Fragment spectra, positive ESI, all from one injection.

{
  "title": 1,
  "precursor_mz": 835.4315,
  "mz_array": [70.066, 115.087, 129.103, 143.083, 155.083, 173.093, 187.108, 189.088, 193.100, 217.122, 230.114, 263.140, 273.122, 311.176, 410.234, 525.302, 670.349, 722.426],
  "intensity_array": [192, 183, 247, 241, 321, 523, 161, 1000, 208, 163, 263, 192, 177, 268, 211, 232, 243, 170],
  "ion": ["C4H8N+", "C5H11N2O+", "C6H13N2O+", "", "", "C7H13N2O3+", "C8H15N2O3+", "", "", "C14H17O2+", "", "C14H19N2O3+", "", "C19H23N2O2+", "", "", "", ""]
}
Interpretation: Best ion formula, uncertain: C40H60N8NaO10+. Another ion of the same compound would help confirm this. Eluted at 219 s.

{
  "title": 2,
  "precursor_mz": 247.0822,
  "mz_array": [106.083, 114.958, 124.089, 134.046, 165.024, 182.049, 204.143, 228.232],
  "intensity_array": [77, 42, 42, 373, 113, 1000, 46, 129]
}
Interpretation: Ion formula C10H15O7+; adduct and structure open. May be an in-source fragment. Some main peaks are unassigned, so the spectrum may be mixed. Eluted at 277 s.

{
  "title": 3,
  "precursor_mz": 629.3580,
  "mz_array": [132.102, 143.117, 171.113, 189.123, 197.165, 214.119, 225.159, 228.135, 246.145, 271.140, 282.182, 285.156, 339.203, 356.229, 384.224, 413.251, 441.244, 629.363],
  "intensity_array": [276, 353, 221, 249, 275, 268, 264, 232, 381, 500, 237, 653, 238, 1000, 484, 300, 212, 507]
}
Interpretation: Small ions: 171.113 C8H15N2O2+, 132.102 C6H14NO2+. No confident formula. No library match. Eluted at 212 s.

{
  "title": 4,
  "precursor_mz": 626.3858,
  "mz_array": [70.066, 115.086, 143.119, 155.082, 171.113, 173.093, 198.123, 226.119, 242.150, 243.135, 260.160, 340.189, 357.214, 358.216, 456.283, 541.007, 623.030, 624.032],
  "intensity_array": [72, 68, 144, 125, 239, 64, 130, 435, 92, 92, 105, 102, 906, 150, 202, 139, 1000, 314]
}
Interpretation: Small ions: 173.093 C7H13N2O3+, 171.113 C8H15N2O2+, 155.082 C7H11N2O2+. No confident formula. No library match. Eluted at 214 s.

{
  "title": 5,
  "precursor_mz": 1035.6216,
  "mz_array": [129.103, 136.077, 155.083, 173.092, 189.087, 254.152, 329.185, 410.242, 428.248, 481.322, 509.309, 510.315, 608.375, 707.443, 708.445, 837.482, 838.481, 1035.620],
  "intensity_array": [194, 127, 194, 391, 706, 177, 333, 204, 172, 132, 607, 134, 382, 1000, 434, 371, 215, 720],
  "ion": ["C6H13N2O+", "", "", "C7H13N2O3+", "C7H13N2O4+", "", "C15H21N8O+", "", "C14H34N7O8+", "", "", "", "", "", "", "", "", "C48H83N12O13+ precursor"]
}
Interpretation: Best ion formula, uncertain: C48H83N12O13+. Eluted at 227 s.

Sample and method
Source: Acinonyx jubatus
Acquired on: maXis
Preparation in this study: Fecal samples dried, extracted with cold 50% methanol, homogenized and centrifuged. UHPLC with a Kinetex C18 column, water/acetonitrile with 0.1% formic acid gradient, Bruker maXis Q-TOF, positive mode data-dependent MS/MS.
Treatment: beef-only diet
Method: C18 UHPLC, maXis Q-TOF, positive mode
Extract: 50% methanol
Material: feces
Data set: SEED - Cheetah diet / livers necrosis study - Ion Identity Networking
